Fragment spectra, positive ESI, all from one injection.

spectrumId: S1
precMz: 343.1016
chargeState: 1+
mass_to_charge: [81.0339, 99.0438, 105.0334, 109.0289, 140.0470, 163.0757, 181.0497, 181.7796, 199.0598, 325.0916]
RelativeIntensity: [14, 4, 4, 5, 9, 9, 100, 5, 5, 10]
assignment: ["C5H5O+", "C5H7O2+", "C7H5O+", "C6H5O2+", null, "C10H11O2+", "C9H9O4+", null, "C9H11O5+", "C15H17O8+ (loss of H2O)"]
Interpretation: [M+H-H2O]+ of C15H20O10; a weak lead is COc1cc(C(=O)OCC2OC(O)C(O)C(O)C2O)cc(OC)c1O or something close to it. Class: Tannins. Estimated probability 0.57. RT = 100 s.
Candidates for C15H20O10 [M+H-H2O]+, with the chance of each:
  COc1cc(C(=O)OCC2OC(O)C(O)C(O)C2O)cc(OC)c1O 0.57
  Benzoic acid + 1O, 2MeO, O-Hex, COc1cc(C(=O)OC2OC(CO)C(O)C(O)C2O)cc(OC)c1O 0.05
  something else 0.38

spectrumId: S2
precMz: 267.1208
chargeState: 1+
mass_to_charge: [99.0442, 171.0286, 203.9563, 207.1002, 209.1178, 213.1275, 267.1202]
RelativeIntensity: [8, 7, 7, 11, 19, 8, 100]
assignment: ["C5H7O2+", null, null, "C10H16NaO3+ (loss of C2H4O2)", "C12H17O3+ (loss of H3NaO2)", null, "precursor"]
Interpretation: Best ion formula, uncertain: C12H20NaO5+. This scan alone may not settle the call. Estimated probability 0.76. RT = 104 s

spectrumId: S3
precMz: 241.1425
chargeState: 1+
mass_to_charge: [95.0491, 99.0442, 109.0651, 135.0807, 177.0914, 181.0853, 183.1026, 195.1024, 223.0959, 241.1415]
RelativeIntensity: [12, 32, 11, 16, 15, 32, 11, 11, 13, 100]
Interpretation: Small ions: 135.0807 C9H11O+, 109.0651 C7H9O+, 99.0442 C5H7O2+, 95.0491 C6H7O+. Formula: undetermined. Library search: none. RT = 104 s

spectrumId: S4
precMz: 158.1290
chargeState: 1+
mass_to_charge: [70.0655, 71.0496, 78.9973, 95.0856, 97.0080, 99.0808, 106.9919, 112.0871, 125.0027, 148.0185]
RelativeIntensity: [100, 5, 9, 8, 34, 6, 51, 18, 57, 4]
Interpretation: Best ion formula, uncertain: C7H16N3O+. Some main peaks are unassigned, so the spectrum may be mixed. RT = 105 s

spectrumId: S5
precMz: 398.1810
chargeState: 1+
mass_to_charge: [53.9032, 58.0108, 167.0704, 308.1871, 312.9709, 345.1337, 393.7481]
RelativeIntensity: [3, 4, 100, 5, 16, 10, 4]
assignment: [null, null, "C9H11O3+", null, null, "C19H21O6+ (loss of 2 H2O + NH3)", null]
Interpretation: Best ion formula, uncertain: C19H28NO8+. This scan alone may not settle the call. Estimated probability 0.84. RT = 107 s

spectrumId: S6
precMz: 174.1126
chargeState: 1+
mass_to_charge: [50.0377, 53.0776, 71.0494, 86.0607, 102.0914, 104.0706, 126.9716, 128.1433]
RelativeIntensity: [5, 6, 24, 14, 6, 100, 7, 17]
assignment: [null, null, "C4H7O+", "C4H8NO+ (loss of C4H8O2)", "C5H12NO+ (loss of C3H4O2)", "C4H10NO2+ (loss of C4H6O)", null, null]
Interpretation: C8H16NO3+; most likely C8H15NO3 as [M+H]+. No structure assigned. Estimated probability 0.82. RT = 109 s

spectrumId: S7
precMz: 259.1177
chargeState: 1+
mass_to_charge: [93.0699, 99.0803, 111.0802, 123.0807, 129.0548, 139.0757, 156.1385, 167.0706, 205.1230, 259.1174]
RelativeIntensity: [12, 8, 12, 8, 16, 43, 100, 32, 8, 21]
assignment: ["C7H9+", "C6H11O+", "C7H11O+", null, "C6H9O3+", "C8H11O2+", null, "C9H11O3+ (loss of C3H8O3)", null, "precursor"]
Interpretation: Composition C12H19O6+; not identified further. This ion alone may not settle the call. Estimated probability 0.95. RT = 111 s

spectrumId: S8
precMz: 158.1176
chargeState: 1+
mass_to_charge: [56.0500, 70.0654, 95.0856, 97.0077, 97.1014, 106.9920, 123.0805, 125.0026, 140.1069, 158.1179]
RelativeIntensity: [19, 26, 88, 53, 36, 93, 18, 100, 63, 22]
assignment: ["C3H6N+", "C4H8N+ (loss of C4H8O2)", "C7H11+ (loss of CH5NO2)", null, "C7H13+ (loss of CH3NO2)", null, null, null, "C8H14NO+ (loss of H2O)", "precursor"]
Interpretation: Composition C8H16NO2+; not identified further. Estimated probability 0.99. RT = 112 s

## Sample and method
Organism or sample type: Homo sapiens
MS platform: Q Exactive
Run details: material: skin swab
Title: Pharm vs Control Skin study
